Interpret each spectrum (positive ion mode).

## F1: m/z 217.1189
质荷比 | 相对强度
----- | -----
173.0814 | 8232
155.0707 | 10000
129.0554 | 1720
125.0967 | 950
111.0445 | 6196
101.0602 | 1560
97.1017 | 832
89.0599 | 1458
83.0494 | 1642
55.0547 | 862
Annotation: Fragments with one fitting formula: 173.0814 C8H13O4+, 155.0707 C8H11O3+, 129.0554 C6H9O3+, 125.0967 C8H13O+, 111.0445 C6H7O2+, 101.0602 C5H9O2+, 97.1017 C7H13+, 89.0599 C4H9O2+, 83.0494 C5H7O+, 55.0547 C4H7+. RT 541 s.

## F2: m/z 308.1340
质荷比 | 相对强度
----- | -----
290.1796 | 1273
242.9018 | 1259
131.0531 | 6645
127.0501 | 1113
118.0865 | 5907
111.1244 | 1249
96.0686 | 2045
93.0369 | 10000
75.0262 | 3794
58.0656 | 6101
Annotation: Fragments with one fitting formula: 118.0865 C5H12NO2+, 58.0656 C3H8N+. RT 575 s.

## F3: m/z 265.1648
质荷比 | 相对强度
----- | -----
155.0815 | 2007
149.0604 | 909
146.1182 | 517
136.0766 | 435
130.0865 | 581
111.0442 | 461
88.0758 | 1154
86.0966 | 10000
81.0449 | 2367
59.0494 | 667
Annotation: Fragments with one fitting formula: 146.1182 C7H16NO2+, 130.0865 C6H12NO2+, 88.0758 C4H10NO+, 86.0966 C5H12N+, 81.0449 C4H5N2+, 59.0494 C3H7O+. RT 616 s.

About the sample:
Mass spectrometer: Q Exactive
Preparation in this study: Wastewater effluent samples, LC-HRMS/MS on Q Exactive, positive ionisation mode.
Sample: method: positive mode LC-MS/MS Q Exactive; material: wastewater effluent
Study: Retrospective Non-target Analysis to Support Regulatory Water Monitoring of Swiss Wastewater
